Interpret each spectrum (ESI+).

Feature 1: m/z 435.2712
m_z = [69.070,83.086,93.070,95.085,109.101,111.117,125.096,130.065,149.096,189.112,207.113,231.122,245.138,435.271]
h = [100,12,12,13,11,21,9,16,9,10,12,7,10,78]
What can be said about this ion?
Best ion formula, uncertain: C23H40NaO6+. This ion alone may not settle the call. Confidence 0.50. tR 226 s.

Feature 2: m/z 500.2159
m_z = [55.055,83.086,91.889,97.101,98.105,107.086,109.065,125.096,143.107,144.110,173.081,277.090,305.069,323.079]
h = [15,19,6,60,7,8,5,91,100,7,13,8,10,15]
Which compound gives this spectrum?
Low-mass fragments fit 173.081 C8H13O4+, 143.107 C8H15O2+, 125.096 C8H13O+, 109.065 C7H9O+, 107.086 C8H11+, 97.101 C7H13+, 83.086 C6H11+, 55.055 C4H7+. tR 227 s.

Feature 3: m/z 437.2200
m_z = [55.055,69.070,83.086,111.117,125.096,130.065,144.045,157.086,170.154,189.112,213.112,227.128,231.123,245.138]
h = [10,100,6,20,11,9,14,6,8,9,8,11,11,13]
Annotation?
Low-mass fragments fit 170.154 C10H20NO+, 157.086 C8H13O3+, 130.065 C9H8N+, 125.096 C8H13O+, 111.117 C8H15+, 83.086 C6H11+, 69.070 C5H9+, 55.055 C4H7+. Formula candidates: C27H30N2NaO2+ 0.11. tR 228 s.

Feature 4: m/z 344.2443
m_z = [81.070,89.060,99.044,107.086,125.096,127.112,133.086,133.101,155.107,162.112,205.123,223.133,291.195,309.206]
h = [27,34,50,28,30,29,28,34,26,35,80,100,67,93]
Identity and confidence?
Ion formula C18H34NO5+; adduct and structure open. Confidence 0.97. tR 229 s.

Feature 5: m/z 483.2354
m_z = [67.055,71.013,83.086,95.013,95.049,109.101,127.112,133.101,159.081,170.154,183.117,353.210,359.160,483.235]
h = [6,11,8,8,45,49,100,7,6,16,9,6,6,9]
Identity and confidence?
Likely formula C26H36O7 ([M+Na]+, ion C26H36NaO7+). This ion alone may not settle the call. Confidence 0.79. tR 233 s.

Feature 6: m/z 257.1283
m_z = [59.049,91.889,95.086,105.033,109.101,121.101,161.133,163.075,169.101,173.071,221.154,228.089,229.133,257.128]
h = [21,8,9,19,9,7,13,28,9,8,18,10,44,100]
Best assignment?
Mass differences fit CO to 229.133. Best ion formula, uncertain: C15H17N2O2+. Confidence 0.59. tR 235 s.

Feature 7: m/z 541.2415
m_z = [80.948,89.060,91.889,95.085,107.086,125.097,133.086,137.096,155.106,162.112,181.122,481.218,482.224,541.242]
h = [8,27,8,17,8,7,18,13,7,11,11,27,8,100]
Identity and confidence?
Low-mass fragments fit 162.112 C7H16NO3+, 155.106 C9H15O2+, 137.096 C9H13O+, 133.086 C6H13O3+, 125.097 C8H13O+, 107.086 C8H11+, 95.085 C7H11+, 89.060 C4H9O2+. tR 236 s.

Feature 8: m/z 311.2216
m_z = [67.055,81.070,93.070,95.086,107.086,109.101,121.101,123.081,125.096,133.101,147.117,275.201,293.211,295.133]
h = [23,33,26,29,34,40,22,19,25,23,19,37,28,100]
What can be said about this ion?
Mass differences fit H2O to 293.211, 2 H2O to 275.201. Ion formula C18H31O4+; adduct and structure open. Confidence 1.00. tR 236 s.

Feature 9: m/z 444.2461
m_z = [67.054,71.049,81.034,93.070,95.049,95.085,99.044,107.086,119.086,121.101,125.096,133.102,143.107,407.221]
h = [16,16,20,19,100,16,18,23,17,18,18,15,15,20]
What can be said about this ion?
Low-mass fragments fit 125.096 C8H13O+, 121.101 C9H13+, 119.086 C9H11+, 107.086 C8H11+, 99.044 C5H7O2+, 95.049 C6H7O+, 93.070 C7H9+, 81.034 C5H5O+. tR 237 s.

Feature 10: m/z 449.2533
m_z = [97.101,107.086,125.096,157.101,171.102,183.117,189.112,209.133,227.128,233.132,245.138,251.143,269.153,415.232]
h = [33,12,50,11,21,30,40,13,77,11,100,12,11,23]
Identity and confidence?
Best ion formula, uncertain: C25H37O7+. Confidence 0.78. tR 240 s.

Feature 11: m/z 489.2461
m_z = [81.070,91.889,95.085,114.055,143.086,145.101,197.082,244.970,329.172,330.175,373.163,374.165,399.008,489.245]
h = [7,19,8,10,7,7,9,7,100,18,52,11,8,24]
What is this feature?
Best ion formula, uncertain: C25H38NaO8+. Confidence 0.52. tR 241 s.

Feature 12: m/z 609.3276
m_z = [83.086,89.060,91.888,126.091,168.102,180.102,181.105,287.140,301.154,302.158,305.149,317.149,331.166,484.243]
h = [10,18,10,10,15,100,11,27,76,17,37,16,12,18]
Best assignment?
Likely formula C33H44N4O7 ([M+H]+, ion C33H45N4O7+). A better scan would help confirm this. Confidence 0.88. tR 241 s.

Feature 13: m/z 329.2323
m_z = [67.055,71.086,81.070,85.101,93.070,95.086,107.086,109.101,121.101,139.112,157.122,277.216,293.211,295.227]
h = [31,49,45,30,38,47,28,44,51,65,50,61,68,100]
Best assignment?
Mass differences fit 2 H2O to 293.211. Likely formula C18H32O5 ([M+H]+, ion C18H33O5+). Confidence 0.78. tR 246 s.

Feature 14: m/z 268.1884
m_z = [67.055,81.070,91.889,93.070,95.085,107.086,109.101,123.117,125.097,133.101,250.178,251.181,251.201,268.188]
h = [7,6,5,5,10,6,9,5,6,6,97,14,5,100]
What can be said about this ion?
Mass differences fit H2O to 250.178. Low-mass fragments fit 67.055 C5H7+. Formula candidates: C13H27NNaO3+ 0.26. tR 249 s.

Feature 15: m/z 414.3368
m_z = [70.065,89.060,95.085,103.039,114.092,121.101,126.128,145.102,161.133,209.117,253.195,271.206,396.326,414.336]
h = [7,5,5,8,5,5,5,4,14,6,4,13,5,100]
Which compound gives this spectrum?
Mass differences fit H2O to 396.326. Tentatively Solasodine, CC1CCC2(NC1)OC1CC3C4CC=C5CC(O)CCC5(C)C4CCC3(C)C1C2C (C27H43NO2, [M+H]+). Confidence 0.55. tR 251 s.
Chance of each structure for C27H43NO2 [M+H]+: Solasodine, CC1CCC2(NC1)OC1CC3C4CC=C5CC(O)CCC5(C)C4CCC3(C)C1C2C 55% | CC1CCC2(NC1)OC1CC3C4CCC5CCC=C(O)C5(C)C4CCC3(C)C1C2C 9% | other 36%

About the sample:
Species: Homo sapiens
Acquired on: Q Exactive
Study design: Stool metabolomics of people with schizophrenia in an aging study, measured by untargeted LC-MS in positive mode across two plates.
Clinical group: schizophrenia
Method: positive mode, Q Exactive
Material: stool
Dataset: Schizophrenia and aging study
